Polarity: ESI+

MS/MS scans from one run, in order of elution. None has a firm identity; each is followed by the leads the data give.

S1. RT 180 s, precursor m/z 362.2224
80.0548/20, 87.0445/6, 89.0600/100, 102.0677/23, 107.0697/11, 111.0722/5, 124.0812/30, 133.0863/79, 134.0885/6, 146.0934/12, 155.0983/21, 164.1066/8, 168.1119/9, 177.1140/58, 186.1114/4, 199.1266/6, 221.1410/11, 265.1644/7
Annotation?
Small ions: 164.1066 C10H14NO+, 133.0863 C6H13O3+, 107.0697 C4H11O3+, 89.0600 C4H9O2+, 87.0445 C4H7O2+. Often a marker: 133.0863 (polyethylene glycol unit), 89.0600 (polyethylene glycol unit); isomers are possible.

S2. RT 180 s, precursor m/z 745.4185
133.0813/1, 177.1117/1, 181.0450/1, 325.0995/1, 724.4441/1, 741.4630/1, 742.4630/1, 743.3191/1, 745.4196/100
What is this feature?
Best ion formula, uncertain: C32H66NaO17+. A better scan would help confirm this.

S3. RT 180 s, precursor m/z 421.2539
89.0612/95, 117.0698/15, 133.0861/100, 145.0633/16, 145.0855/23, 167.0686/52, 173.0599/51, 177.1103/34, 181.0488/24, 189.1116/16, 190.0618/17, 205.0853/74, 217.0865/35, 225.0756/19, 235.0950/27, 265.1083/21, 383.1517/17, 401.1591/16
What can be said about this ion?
Small ions: 145.0855 C7H13O3+, 133.0861 C6H13O3+, 117.0698 C9H9+. Often a marker: 133.0861 (polyethylene glycol unit); isomers are possible.
